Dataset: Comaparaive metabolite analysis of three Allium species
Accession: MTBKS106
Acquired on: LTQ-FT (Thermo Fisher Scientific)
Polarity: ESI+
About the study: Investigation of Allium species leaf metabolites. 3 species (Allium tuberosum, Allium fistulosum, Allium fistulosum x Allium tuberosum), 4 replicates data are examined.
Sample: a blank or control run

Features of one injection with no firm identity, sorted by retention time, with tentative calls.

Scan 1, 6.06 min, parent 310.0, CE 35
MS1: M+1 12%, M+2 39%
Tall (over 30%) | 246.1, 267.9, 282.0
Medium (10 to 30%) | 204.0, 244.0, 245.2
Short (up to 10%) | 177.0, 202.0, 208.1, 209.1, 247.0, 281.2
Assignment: Reads as inorganic or metal-containing ion. A better scan would help confirm this. Estimated probability 0.78.

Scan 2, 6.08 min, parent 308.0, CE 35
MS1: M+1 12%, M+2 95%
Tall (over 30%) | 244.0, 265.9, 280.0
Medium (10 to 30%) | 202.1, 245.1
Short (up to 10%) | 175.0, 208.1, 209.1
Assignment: Reads as inorganic or metal-containing ion. A better scan would help confirm this. Estimated probability 0.78.

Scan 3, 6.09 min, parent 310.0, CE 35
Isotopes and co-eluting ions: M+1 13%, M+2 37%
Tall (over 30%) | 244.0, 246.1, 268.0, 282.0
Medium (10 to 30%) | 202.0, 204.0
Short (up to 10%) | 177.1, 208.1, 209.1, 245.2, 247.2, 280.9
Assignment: Reads as inorganic or metal-containing ion. A better scan would help confirm this. Estimated probability 0.78.

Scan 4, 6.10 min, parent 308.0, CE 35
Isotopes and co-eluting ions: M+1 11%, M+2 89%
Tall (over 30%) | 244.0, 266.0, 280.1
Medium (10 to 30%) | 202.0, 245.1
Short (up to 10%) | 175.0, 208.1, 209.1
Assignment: Reads as inorganic or metal-containing ion. A better scan would help confirm this. Estimated probability 0.78.

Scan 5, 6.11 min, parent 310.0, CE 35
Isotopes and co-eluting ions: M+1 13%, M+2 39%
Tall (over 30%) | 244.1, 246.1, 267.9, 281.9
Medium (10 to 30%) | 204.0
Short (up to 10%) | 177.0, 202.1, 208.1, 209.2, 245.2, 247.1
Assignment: Reads as inorganic or metal-containing ion. A better scan would help confirm this. Estimated probability 0.78.

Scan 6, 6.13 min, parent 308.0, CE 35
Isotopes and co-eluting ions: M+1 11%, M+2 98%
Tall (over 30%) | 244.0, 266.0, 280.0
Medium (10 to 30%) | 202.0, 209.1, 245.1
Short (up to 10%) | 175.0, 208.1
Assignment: Reads as inorganic or metal-containing ion. A better scan would help confirm this. Estimated probability 0.78.

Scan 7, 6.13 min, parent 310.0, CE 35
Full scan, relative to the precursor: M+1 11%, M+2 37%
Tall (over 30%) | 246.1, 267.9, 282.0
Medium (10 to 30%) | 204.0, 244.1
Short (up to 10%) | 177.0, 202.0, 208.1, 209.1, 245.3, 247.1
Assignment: Reads as inorganic or metal-containing ion. A better scan would help confirm this. Estimated probability 0.78.

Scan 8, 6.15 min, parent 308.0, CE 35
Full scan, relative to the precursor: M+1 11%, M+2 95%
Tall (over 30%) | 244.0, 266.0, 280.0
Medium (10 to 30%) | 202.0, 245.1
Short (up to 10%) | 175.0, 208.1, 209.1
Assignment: Reads as inorganic or metal-containing ion. A better scan would help confirm this. Estimated probability 0.78.

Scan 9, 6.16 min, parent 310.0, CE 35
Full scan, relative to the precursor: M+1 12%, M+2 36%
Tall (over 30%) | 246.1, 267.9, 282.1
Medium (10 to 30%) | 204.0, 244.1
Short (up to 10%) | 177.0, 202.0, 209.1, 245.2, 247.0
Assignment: Reads as inorganic or metal-containing ion. A better scan would help confirm this. Estimated probability 0.78.

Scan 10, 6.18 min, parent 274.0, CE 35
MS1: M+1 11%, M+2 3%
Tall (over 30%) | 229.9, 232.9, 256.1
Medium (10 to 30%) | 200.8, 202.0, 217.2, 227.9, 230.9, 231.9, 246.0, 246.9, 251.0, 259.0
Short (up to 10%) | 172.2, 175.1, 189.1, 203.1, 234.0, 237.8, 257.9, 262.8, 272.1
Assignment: Reads as inorganic or metal-containing ion. Estimated probability 0.65.

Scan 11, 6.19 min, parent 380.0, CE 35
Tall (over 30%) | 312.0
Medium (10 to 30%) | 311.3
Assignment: Reads as inorganic or metal-containing ion. Estimated probability 0.65.

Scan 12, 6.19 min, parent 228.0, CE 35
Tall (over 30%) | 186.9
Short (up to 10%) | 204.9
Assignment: Reads as inorganic or metal-containing ion. Estimated probability 0.65.

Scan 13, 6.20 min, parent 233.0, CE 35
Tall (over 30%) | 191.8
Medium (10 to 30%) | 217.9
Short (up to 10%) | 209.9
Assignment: Reads as inorganic or metal-containing ion. Estimated probability 0.80.

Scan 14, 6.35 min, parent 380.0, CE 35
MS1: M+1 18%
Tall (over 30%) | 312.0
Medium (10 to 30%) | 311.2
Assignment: Reads as inorganic or metal-containing ion. Estimated probability 0.65.

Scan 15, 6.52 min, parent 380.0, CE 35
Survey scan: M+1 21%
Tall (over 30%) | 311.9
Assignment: Reads as inorganic or metal-containing ion. Estimated probability 0.65.

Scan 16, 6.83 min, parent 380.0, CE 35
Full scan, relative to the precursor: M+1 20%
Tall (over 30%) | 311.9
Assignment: Reads as inorganic or metal-containing ion. Estimated probability 0.65.

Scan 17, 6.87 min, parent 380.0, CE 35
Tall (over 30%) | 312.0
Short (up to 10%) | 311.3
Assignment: Reads as inorganic or metal-containing ion. Estimated probability 0.65.

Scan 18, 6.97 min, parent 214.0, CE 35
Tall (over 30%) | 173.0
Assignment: Reads as inorganic or metal-containing ion. Estimated probability 0.65.

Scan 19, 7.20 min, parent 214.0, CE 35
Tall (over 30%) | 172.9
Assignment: Reads as inorganic or metal-containing ion. Estimated probability 0.65.

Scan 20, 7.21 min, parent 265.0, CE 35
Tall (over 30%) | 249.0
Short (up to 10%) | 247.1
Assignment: Reads as inorganic or metal-containing ion. Estimated probability 0.65.

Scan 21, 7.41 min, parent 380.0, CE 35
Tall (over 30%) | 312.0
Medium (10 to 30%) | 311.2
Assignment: Reads as inorganic or metal-containing ion. A better scan would help confirm this. Estimated probability 0.78.

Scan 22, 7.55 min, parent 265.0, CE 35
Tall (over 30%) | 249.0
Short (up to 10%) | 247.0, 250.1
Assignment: Reads as inorganic or metal-containing ion. Estimated probability 0.65.
